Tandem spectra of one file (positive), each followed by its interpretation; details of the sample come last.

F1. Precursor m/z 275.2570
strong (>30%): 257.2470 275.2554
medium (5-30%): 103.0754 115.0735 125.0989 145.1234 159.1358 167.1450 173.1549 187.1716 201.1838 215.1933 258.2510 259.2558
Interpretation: Precursor loses H2O to 257.2470. Candidate ion formulas, none certain: C16H35O3+ 0.88. Top candidate: [M+H]+ of C16H34O3. Under C16H35O3+: peaks explained: 257.2470 C16H33O2+, 201.1838 C12H25O2+, 103.0754 C5H11O2+. tR 8.2 min.

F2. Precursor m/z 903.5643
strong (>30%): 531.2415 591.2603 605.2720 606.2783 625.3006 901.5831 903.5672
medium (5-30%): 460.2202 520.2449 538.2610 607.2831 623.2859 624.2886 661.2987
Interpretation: Unknown. tR 12.3 min.

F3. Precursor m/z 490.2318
strong (>30%): 490.2322 [precursor]
weak (<5%): 123.1134 162.0311 178.0544 [C11H11Cl+•] 179.0591 215.0262 [C13H8ClO+] 438.1954 438.2263
Interpretation: Ion C25H38ClNNaO5+, likely [M+Na]+ of C25H38ClNO5; structure open. Another ion of the same compound would help confirm this. tR 5.9 min.

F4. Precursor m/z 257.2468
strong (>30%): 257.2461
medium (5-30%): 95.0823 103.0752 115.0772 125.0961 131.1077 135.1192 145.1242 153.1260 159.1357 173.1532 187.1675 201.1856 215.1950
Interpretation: The ion is C16H33O2+. tR 8.2 min.

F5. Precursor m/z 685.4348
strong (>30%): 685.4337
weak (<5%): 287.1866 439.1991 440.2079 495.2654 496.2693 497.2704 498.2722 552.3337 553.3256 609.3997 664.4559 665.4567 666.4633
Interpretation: Tentative composition C42H63NaO4P+. tR 11.7 min.

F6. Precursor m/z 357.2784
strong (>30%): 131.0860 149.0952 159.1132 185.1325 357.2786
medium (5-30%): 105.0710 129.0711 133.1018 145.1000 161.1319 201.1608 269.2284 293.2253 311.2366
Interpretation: The ion is C24H37O2+. tR 9.2 min.

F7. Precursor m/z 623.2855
strong (>30%): 623.2875 [precursor]
medium (5-30%): 461.2317 [C30H29N4O+] 477.2303 [C35H29N2+] 494.2521 503.2383 [C29H33N3O5+•] 504.2437 515.2444 [C33H31N4O2+] 531.2346 532.2397 [C30H34N3O6+] 550.2581 [C35H36NO5+] 551.2656 [C33H35N4O4+] 559.2293 [C34H31N4O4+] 560.2442 606.2736
Interpretation: Tentative composition C36H39N4O6+. tR 8.3 min.

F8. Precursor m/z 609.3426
strong (>30%): 609.3421 [precursor]
medium (5-30%): 421.2374 422.2522 493.2604 494.2669 [C33H36NO3+] 522.2966 [C35H40NO3+] 523.2999 581.3115 [C35H41N4O4+] 582.3132
weak (<5%): 435.2566 [C31H33NO+•] 476.2576 [C33H34NO2+] 479.2438 [C30H31N4O2+] 580.3040 [C35H40N4O4+•] 583.3130
Interpretation: Tentative composition C37H45N4O4+. tR 8.8 min.
Candidates for C37H44N4O4 [M+H]+, with the chance of each: CCOC(=O)CCC1=C(C)c2cc3[nH]c(cc4[nH]c(cc5nc(cc1n2)C(CCC(=O)OCC)=C5C)c(C)c4CC)c(C)c3C (in silico) 7% | CCOC(=O)CCC1=C(C)C2=NC1=CC1=NC(=CC3=NC(=CC4=NC(=C2)C(CC)=C4C)C=C3C)C(C)(C)C1CCC(=O)OCC (in silico) 4% | CCOC(=O)CCC1=C(CCC(=O)OCC)c2cc3[nH]c(cc4cc(C)c(cc5nc(cc1n2)C(CC)=C5C)[nH]4)c(C)c3CC 4% | none of these 85%

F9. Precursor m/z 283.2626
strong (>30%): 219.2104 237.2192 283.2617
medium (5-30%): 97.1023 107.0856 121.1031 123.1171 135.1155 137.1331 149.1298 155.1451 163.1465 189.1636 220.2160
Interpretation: Small ions: 123.1171 C9H15+. Candidate ion formulas, none certain: C18H35O2+ 0.39. tR 9.3 min.

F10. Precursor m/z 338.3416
strong (>30%): 338.3415 [precursor]
medium (5-30%): 111.0803 [C7H11O+] 149.1309 156.1371 [C9H18NO+] 240.2298 303.3027 [C22H39+] 321.3146 [C22H41O+] 322.3154
weak (<5%): 135.1145 139.1097 198.1830 212.1976 226.2139 268.2639 [C17H34NO+]
Interpretation: Probably FA 22:1 amide, C22H43NO, as [M+H]+. tR 9.4 min.

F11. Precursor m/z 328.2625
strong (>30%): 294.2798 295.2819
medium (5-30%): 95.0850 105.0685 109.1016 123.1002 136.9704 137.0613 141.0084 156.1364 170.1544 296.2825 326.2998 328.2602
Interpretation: Tentative composition C22H34NO+. A better scan would help confirm this. Some main peaks are unassigned, so the spectrum may be mixed. tR 6.8 min.

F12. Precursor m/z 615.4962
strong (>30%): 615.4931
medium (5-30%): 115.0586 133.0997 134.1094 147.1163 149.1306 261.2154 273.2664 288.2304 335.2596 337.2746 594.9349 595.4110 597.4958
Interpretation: The ion is C39H67O5+. A better scan would help confirm this. tR 10.4 min.

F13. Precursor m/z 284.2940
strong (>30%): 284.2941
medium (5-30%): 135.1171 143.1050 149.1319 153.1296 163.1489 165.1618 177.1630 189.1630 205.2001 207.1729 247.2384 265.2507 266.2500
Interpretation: Tentative composition C18H38NO+. tR 8.4 min.

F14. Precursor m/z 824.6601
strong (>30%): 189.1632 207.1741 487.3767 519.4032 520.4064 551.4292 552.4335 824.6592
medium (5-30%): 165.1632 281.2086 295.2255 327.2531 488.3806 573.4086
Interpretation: Small ions: 165.1632 C12H21+. tR 12.3 min.

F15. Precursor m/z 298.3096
strong (>30%): 228.2317 [C14H30NO+] 298.3097 [precursor]
medium (5-30%): 229.2333 257.2465
weak (<5%): 102.0932 130.1204 131.1235 140.1442 144.1384 [C8H18NO+] 230.2308 239.2379 258.2484 275.2543 276.2558
Interpretation: [M+H]+ of C19H39NO; a weak lead is amylamine-C14:0, CCCCCCCCCCCCCC(=O)NCCCCC or something close to it. A better scan would help confirm this. tR 8.2 min.
Candidates for C19H39NO [M+H]+, with the chance of each: amylamine-C14:0, CCCCCCCCCCCCCC(=O)NCCCCC 12% | none of these 88%

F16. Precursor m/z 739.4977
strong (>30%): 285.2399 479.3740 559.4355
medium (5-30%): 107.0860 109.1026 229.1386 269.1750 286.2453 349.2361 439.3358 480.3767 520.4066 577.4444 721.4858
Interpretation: Precursor loses H2O to 721.4858, C6H10O5 to 577.4444, C6H12O6 to 559.4355. Small ions: 107.0860 C8H11+. tR 8.7 min.

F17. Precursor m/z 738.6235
strong (>30%): 285.2417 [C17H33O3+] 335.2572 [C21H35O3+] 545.4557 563.4672 [C35H63O5+]
medium (5-30%): 109.1002 [C8H13+] 261.2203 [C18H29O+] 307.2221 380.3168 439.3817 455.3079 474.3755 [C26H52NO6+] 500.3899 736.6136 738.6187
Interpretation: Tentative composition C44H84NO7+. tR 10.3 min.

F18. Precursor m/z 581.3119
strong (>30%): 581.3121 [precursor]
medium (5-30%): 421.2376 422.2415 [C25H32N3O3+] 493.2574 [C31H33N4O2+] 494.2670 [C33H36NO3+] 496.2762 508.2782 553.2782 [C33H37N4O4+] 554.2844
weak (<5%): 435.2491 [C26H33N3O3+•] 466.2258 [C33H28N3+] 480.2388 [C31H32N2O3+•] 495.2658 507.2740 [C32H35N4O2+]
Interpretation: Ion C35H41N4O4+, likely [M+H]+ of C35H40N4O4; structure open. tR 7.0 min.

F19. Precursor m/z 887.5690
strong (>30%): 531.2372 [C33H31N4O3+] 591.2596 [C35H35N4O5+] 592.2637 609.2697 [C35H37N4O6+] 887.5673 [precursor]
medium (5-30%): 532.2415 [C30H34N3O6+] 548.2390 [C35H34NO5+] 549.2477 [C33H33N4O4+] 550.2502 559.2323 [C34H31N4O4+] 560.2377 593.2640 [C36H37N2O6+] 608.2631 [C35H36N4O6+•] 610.2737
Interpretation: Tentative composition C55H75N4O6+. A better scan would help confirm this. tR 11.8 min.
Candidates for C55H74N4O6 [M+H]+, with the chance of each: Bacteriochlorophyll B, CC=C1c2cc3[nH]c4c(c3C)C(=O)C(C(=O)OC)c4c3nc(cc4[nH]c(cc(n2)C1C)c(C(C)=O)c4C)C(C)C3CCC(=O)OCC=C(C)CCCC(C)CCCC(C)CCCC(C)C 20% | none of these 80%

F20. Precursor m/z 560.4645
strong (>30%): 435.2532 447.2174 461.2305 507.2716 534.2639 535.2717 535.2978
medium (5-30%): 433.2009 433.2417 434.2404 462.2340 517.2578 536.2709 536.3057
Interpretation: Tentative composition C33H63NNaO4+. Another ion of the same compound would help confirm this. Some main peaks are unassigned, so the spectrum may be mixed. tR 9.9 min.

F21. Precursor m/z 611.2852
strong (>30%): 611.2863 [precursor]
medium (5-30%): 301.1669 [C18H23NO3+•] 451.2131 452.2174 [C25H30N3O5+] 465.2299 [C34H29N2+] 466.2323 [C26H32N3O5+] 479.2419 494.2647 538.2602 539.2563 551.2711 552.2688 [C33H36N4O4+•] 567.2963 [C34H39N4O4+] 568.2974
Interpretation: Tentative composition C35H39N4O6+. Class: Tetrapyrroles and derivatives. tR 5.5 min.

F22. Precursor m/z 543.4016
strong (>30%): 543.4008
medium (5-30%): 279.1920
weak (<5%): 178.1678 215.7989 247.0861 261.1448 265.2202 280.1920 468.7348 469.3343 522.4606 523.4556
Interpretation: Tentative composition C32H56NaO5+. Another ion of the same compound would help confirm this. tR 10.5 min.

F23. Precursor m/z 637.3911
strong (>30%): 575.3907 [C32H56NaO7+] 637.3939 [precursor]
medium (5-30%): 193.0769 319.1848 361.1971 [C19H30NaO5+] 417.2685 515.3707 516.3751 533.3826 [C32H53O6+] 576.3960 [C32H57NaO7+•] 577.4003 593.4012 [C32H58NaO8+] 634.4476 635.4531
Interpretation: Tentative composition C33H58NaO10+. tR 6.3 min.
Candidates for C33H58O10 [M+Na]+, with the chance of each: Antibiotic X 14889C, CCC(C(=O)C(C)C(O)C(C)C1OC(O)(CC(=O)O)C(C)CC1C)C1OC(C)(C2(O)OC(CC)(C(C)O)CC2C)CC1C 21% | none of these 79%

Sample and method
Sample origin: Alcyonacea (coral)
Acquired on: maXis 4G
Preparation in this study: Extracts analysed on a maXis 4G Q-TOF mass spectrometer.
Sample metadata: method: maXis 4G, LC-MS/MS; material: coral extract
Title: SIO coral
Repository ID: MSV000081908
